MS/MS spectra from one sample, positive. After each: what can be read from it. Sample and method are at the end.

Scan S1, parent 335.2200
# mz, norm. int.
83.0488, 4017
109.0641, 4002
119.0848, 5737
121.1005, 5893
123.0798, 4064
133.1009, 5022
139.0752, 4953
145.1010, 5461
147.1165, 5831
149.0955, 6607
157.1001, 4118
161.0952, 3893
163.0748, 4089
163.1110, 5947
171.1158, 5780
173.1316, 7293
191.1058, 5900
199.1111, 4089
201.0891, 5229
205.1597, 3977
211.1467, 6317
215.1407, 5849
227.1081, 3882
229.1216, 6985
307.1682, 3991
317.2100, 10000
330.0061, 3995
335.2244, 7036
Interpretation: Tentative composition C20H31O4+. The call may need more than this one scan. Estimated probability 0.58. Observed at 1040 s.

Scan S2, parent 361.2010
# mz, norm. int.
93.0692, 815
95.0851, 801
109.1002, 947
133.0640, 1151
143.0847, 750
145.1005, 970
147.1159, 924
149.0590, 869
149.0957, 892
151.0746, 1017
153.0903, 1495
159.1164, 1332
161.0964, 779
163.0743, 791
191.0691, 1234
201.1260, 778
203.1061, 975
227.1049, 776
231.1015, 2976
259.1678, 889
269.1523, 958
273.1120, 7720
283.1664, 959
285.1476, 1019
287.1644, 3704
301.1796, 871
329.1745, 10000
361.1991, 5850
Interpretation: Assigned ions: 329.1745 C20H25O4+, 287.1644 C18H23O3+, 273.1120 C16H17O4+, 231.1015 C14H15O3+. Ion C21H29O5+, likely [M+H]+ of C21H28O5; structure open. Estimated probability 0.72. Observed at 984 s.

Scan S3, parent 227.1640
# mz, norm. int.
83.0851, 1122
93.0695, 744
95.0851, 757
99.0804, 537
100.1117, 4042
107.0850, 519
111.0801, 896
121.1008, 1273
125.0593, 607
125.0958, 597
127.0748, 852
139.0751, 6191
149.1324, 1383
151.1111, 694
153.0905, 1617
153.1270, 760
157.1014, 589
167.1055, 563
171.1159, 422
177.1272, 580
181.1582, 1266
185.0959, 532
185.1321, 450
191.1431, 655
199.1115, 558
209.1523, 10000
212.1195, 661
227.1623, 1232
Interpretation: Assigned ions: 153.0905 C9H13O2+, 149.1324 C11H17+, 139.0751 C8H11O2+, 121.1008 C9H13+. Ion C13H23O3+, likely [M+H]+ of C13H22O3; structure open. Observed at 989 s.

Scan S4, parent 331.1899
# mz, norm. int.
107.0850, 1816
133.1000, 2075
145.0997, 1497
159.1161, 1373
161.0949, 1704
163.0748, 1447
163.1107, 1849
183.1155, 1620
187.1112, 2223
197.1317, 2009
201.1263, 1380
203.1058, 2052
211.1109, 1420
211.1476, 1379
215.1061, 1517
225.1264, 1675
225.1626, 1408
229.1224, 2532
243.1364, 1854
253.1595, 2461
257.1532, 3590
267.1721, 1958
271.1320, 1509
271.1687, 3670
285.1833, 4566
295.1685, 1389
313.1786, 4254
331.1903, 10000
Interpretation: Composition C20H27O4+; not identified further. Estimated probability 1.00. Observed at 865 s.

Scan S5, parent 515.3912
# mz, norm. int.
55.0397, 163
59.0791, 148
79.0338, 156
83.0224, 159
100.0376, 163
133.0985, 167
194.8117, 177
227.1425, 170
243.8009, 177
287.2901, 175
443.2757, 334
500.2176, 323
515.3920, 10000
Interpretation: Composition C27H56NaO7+; not identified further. This ion alone may not settle the call. Observed at 1280 s.

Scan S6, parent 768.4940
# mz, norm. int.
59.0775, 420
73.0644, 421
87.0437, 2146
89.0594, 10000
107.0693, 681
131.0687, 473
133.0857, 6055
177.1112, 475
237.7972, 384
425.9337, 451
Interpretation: Fragments: 177.1112 C8H17O4+, 133.0857 C6H13O3+, 107.0693 C4H11O3+, 89.0594 C4H9O2+, 87.0437 C4H7O2+, 73.0644 C4H9O+. Ion C34H74NO17+, likely [M+NH4]+ of C34H70O17; structure open. Estimated probability 0.83. Observed at 445 s.
Candidates for C34H70O17 [M+NH4]+, with the chance of each: CCOCCOCCOCCOCCOCCOCCOCCOCCOCCOCCOCCOCCOCCOCCOCCOCCO (in silico) 0.14; other 0.86

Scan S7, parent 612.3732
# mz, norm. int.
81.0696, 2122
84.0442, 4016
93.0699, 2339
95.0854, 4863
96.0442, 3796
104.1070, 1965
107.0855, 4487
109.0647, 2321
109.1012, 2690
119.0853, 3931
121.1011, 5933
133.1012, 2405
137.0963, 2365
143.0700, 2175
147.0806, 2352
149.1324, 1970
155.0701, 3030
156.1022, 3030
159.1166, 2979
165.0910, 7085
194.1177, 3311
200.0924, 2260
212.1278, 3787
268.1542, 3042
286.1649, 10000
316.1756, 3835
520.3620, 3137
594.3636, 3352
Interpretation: Peaks explained: 286.1649 C14H24NO5+, 165.0910 C10H13O2+, 121.1011 C9H13+, 107.0855 C8H11+, 95.0854 C7H11+, 84.0442 C4H6NO+. Tentative composition C32H54NO10+. Estimated probability 0.88. Observed at 720 s.

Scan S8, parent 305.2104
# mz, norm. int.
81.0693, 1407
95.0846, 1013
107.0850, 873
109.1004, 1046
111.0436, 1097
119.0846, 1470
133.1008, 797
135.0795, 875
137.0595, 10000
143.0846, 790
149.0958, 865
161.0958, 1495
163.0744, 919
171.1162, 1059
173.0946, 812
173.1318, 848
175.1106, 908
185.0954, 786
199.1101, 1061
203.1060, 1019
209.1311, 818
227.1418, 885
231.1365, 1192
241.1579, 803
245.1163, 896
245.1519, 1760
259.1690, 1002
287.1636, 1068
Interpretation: Fragment formulas: 161.0958 C11H13O+, 137.0595 C8H9O2+, 119.0846 C9H11+. Ion C19H29O3+, likely [M+H]+ of C19H28O3; structure open. Estimated probability 0.86. Observed at 1030 s.
Candidates for C19H28O3 [M+H]+, with the chance of each: 1-(4-hydroxy-3-methoxyphenyl)dodec-7-en-3-one, CCCCC=CCCCC(=O)CCc1ccc(O)c(OC)c1 0.17; 1-(4-hydroxy-3-methoxyphenyl)-10-methylundec-8-en-3-one, COc1cc(CCC(=O)CCCCC=CC(C)C)ccc1O 0.04; other 0.79

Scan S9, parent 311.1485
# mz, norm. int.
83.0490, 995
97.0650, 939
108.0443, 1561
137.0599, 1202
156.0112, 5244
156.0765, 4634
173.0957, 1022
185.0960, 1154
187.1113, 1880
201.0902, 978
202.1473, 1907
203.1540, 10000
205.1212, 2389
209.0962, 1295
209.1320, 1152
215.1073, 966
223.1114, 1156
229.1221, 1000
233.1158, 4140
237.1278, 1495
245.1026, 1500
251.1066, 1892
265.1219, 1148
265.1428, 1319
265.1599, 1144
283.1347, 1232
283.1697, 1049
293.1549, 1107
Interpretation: Fragments: 205.1212 C13H17O2+, 187.1113 C13H15O+. Tentative composition C16H23O6+. Observed at 565 s.

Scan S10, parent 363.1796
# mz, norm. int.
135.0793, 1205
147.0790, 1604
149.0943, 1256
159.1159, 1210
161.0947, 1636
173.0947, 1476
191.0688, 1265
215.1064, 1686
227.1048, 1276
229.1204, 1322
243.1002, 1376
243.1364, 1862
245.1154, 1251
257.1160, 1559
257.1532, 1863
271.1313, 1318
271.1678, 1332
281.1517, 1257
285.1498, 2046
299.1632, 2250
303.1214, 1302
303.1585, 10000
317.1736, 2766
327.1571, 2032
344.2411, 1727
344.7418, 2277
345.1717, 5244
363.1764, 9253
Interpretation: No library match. Formula: undetermined. Losses from the precursor: CH2O2 to 317.1736, C2H4O2 to 303.1585, CH2O2 + H2O to 299.1632. Observed at 678 s.

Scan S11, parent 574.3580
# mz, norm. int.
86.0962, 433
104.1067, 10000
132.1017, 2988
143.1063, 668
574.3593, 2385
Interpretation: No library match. Ranked ion formulas (unconfirmed): C29H52NO10+ (96% of fragment height). If C29H52NO10+: main product ions: 143.1063 C8H15O2+, 132.1017 C6H14NO2+, 104.1067 C5H14NO+. Observed at 767 s.

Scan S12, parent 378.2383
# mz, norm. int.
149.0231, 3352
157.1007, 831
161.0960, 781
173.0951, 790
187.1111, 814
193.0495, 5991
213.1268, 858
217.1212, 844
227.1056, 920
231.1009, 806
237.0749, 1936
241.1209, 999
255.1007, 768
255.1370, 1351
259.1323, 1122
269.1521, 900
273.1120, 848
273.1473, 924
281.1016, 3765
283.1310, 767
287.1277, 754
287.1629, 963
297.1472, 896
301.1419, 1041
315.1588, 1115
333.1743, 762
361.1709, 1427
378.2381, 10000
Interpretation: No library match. Formula: undetermined. Low-mass fragments fit 157.1007 C12H13+. Observed at 550 s.

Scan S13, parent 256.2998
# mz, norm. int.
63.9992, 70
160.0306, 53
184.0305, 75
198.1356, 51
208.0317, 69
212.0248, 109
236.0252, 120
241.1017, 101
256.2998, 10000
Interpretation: Tentative composition C17H38N+. Observed at 984 s.

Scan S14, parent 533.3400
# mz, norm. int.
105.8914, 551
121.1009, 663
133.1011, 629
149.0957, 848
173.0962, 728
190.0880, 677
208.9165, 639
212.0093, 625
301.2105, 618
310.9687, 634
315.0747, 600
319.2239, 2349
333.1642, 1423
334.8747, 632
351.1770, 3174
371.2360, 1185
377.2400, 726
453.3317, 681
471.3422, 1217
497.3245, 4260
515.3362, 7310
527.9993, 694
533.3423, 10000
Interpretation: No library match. Formula: undetermined. Low-mass fragments fit 149.0957 C10H13O+, 133.1011 C10H13+, 121.1009 C9H13+. Observed at 1047 s.

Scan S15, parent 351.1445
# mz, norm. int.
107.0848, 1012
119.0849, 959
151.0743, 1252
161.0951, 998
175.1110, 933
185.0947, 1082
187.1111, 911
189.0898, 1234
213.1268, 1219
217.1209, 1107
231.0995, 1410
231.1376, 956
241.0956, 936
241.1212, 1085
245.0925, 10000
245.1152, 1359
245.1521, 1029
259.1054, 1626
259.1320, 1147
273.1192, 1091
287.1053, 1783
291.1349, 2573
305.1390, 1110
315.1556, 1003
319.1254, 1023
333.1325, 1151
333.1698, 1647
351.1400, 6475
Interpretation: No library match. Ranked ion formulas (unconfirmed): C19H19N4O3+ (66% of fragment height). Losses from the precursor: CH2O2 to 305.1390. Observed at 565 s.

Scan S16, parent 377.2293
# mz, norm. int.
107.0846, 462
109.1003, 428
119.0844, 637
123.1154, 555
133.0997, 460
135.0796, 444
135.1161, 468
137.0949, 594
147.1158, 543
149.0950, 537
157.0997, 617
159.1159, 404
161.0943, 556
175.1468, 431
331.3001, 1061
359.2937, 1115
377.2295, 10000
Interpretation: Assigned ions: 161.0943 C9H14NaO+, 149.0950 C10H13O+, 147.1158 C11H15+, 135.1161 C10H15+. Tentative composition C20H34NaO5+. Observed at 1145 s.

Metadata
Source given for the study: environmental samples
Mass spectrometer: Q Exactive
Preparation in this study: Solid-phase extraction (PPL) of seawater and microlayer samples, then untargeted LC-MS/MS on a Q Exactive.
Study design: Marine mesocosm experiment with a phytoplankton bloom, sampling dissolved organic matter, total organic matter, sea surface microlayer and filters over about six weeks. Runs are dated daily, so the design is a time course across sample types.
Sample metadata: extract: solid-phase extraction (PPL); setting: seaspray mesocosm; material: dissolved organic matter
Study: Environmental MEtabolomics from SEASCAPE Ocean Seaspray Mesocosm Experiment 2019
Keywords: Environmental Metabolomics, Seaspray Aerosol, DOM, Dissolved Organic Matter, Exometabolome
